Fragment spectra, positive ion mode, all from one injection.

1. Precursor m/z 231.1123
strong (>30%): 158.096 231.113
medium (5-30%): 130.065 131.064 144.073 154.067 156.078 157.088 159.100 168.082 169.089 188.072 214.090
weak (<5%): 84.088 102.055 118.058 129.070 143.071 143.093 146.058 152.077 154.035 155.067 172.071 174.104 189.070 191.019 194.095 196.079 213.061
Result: Tentatively Tetrahydroharman-3-carboxylic acid, CC1NC(C(=O)O)Cc2c1[nH]c1ccccc21 (C13H14N2O2, [M+H]+). Likely class: Harmala alkaloids. A better scan would help confirm this. Confidence 0.68. Retention 1.9 min.
Candidates for C13H14N2O2 [M+H]+, with the chance of each: Tetrahydroharman-3-carboxylic acid, CC1NC(C(=O)O)Cc2c1[nH]c1ccccc21 68% | CC1c2c([nH]c3ccccc23)CNC1C(=O)O 3% | other 29%
Fragment ions: 231.113: C13H15N2O2+ precursor | 158.096: C11H12N+ loss of C2H3NO2 | 130.065: C9H8N+

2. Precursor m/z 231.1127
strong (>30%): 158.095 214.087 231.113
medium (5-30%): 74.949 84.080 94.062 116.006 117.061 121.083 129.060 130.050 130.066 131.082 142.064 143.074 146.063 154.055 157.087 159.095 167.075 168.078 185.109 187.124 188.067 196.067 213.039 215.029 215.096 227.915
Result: Composition C13H15N2O2+; not identified further. A better scan would help confirm this. Much of the strong signal is not assigned to this ion. Retention 1.9 min.

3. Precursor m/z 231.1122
strong (>30%): 158.096 214.086 231.114
medium (5-30%): 115.050 130.069 140.020 143.074 146.058 159.099 168.081 169.087 184.121 185.040 188.067 211.048 215.088
weak (<5%): 97.001 97.104 101.986 131.070 144.070 152.026 154.057 156.080 166.060 167.070 187.105 195.044 201.129 212.093
Result: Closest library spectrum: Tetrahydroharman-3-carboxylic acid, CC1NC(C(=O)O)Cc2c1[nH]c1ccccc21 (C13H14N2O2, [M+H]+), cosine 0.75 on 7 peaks; too weak to name it. Tentative formulas, best first: C13H15N2O2+ (score 0.97, explains 39%). The first would be C13H14N2O2 as [M+H]+. Under C13H15N2O2+: main product ions: 214.086 C13H12NO2+, 168.081 C12H10N+, 158.096 C11H12N+, 156.080 C11H10N+, 115.050 C4H7N2O2+. Precursor loses NH3 to 214.086. Retention 1.9 min.

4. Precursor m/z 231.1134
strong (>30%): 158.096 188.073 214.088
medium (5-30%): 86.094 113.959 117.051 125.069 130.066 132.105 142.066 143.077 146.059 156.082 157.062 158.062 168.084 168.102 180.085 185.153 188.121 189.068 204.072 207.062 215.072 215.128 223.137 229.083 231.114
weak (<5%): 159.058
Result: C13H15N2O2+; most likely C13H14N2O2 as [M+H]+. No structure assigned. Retention 1.9 min.

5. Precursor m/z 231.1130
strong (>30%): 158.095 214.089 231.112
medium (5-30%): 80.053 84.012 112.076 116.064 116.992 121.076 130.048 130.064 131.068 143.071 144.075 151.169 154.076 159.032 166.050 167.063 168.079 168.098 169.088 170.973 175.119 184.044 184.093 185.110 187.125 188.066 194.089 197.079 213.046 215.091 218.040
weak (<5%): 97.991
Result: Composition C13H15N2O2+; not identified further. Much of the strong signal is not assigned to this ion. Retention 1.9 min.

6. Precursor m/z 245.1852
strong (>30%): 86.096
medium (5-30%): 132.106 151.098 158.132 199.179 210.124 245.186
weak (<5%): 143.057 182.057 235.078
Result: Tentatively Leucylleucine, CC(C)CC(N)C(=O)NC(CC(C)C)C(=O)O or a related isomer (C12H24N2O3, [M+H]+). Likely class: Carboxylic acids and derivatives. Confidence 0.54. Retention 2.1 min.
Candidates for C12H24N2O3 [M+H]+, with the chance of each: Leucylleucine, CC(C)CC(N)C(=O)NC(CC(C)C)C(=O)O 54% | H-Leu-Ile-OH, CCC(C)C(NC(=O)C(N)CC(C)C)C(=O)O 5% | H-Ile-Leu-OH, CCC(C)C(N)C(=O)NC(CC(C)C)C(=O)O 4% | Isoleucylisoleucine, CCC(C)C(N)C(=O)NC(C(=O)O)C(C)CC 3% | other 34%
Fragment ions: 245.186: C12H25N2O3+ precursor | 86.096: C5H12N+

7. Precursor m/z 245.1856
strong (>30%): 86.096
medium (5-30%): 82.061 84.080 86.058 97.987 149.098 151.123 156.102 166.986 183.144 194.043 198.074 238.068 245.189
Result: C12H25N2O3+; most likely C12H24N2O3 as [M+H]+. No structure assigned. Likely class: Carboxylic acids and derivatives. Confidence 0.71. Retention 2.2 min.
Fragment ions: 156.102: C8H14NO2+ loss of C4H11NO | 151.123: C9H15N2+ loss of C3H10O3 | 86.096: C5H12N+ | 84.080: C5H10N+

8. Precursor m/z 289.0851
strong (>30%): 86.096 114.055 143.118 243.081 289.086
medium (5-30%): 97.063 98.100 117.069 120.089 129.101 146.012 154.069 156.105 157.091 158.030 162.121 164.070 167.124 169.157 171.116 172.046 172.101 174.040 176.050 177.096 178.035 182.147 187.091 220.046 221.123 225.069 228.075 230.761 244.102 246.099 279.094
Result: Precursor loses CH2O2 + H2O to 225.069. By mass alone: 143.118 C7H15N2O+, 117.069 C9H9+, 114.055 C5H8NO2+, 86.096 C5H12N+. Retention 2.2 min.

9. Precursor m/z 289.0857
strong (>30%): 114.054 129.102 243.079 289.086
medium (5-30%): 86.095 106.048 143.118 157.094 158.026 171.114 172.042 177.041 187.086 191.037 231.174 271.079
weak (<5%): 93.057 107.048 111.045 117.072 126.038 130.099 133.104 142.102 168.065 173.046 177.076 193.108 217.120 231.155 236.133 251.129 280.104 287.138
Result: Best ion formula, uncertain: C11H17N2O5S+. Confidence 0.53. Retention 2.2 min.
Fragment ions: 289.086: C11H17N2O5S+ precursor | 243.079: C10H15N2O3S+ loss of CH2O2 | 193.108: C11H15NO2+• | 191.037: C7H11O4S+ loss of C4H6N2O | 187.086: C11H11N2O+ | 177.076: C7H13O5+ | 177.041: C9H7NO3+• | 172.042: C7H10NO2S+ | 168.065: C8H10NO3+ | 143.118: C7H15N2O+ | 129.102: C6H13N2O+ | 114.054: C5H8NO2+ | 107.048: C7H7O+ | 93.057: C6H7N+•

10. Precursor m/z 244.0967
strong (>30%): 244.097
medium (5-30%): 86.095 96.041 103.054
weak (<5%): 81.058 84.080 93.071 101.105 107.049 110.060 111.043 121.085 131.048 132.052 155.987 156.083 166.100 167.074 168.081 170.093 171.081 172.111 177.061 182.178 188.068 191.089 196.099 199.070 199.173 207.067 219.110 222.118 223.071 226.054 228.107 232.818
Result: Best ion formula, uncertain: C14H14NO3+. Retention 2.3 min.

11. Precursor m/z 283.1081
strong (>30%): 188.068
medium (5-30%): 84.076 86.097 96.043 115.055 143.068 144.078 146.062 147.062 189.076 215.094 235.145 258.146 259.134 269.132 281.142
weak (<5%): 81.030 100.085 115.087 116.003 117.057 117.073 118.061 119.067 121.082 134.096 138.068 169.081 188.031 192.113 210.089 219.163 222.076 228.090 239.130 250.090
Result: Best ion formula, uncertain: C16H15N2O3+. Much of the strong signal is not assigned to this ion. Retention 2.3 min.

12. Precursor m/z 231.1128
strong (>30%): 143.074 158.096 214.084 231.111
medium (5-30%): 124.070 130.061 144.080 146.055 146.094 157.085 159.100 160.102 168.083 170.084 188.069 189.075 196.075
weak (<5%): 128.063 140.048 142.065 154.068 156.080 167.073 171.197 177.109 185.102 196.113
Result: Composition C13H15N2O2+; not identified further. A better scan would help confirm this. Retention 2.3 min.

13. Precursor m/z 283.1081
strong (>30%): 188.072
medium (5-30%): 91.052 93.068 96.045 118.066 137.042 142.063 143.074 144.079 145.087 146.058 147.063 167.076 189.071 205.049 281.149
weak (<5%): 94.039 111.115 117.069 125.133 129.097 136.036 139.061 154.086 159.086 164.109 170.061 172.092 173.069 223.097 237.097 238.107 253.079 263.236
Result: Composition C16H15N2O3+; not identified further. A better scan would help confirm this. Retention 2.3 min.

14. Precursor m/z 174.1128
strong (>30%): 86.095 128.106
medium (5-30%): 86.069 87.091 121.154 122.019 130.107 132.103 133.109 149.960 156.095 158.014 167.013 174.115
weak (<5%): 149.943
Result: Composition C8H16NO3+; not identified further. A better scan would help confirm this. Much of the strong signal is not assigned to this ion. Retention 2.3 min.

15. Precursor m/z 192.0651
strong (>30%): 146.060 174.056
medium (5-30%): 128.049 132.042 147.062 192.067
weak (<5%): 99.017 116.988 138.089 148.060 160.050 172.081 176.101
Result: Tentatively (2-oxo-2,3-dihydro-1H-indol-3-yl)acetic acid, O=C(O)CC1C(O)=Nc2ccccc21 (C10H9NO3, [M+H]+). A better scan would help confirm this. Confidence 0.57. Retention 2.3 min.
Candidates for C10H9NO3 [M+H]+, with the chance of each: (2-oxo-2,3-dihydro-1H-indol-3-yl)acetic acid, O=C(O)CC1C(O)=Nc2ccccc21 57% | 5-hydroxyindole-3-acetic acid, O=C(O)Cc1c[nH]c2ccc(O)cc12 4% | other 39%
Fragment ions: 192.067: C10H10NO3+ precursor | 146.060: C9H8NO+ loss of CH2O2 | 128.049: C9H6N+ loss of CH2O2 + H2O

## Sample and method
Source: Homo sapiens
MS platform: maXis
Clinical group: healthy
Material: feces
Extract: methanol-water (1:1)
Method: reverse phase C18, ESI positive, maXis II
Study: twin study
Accession: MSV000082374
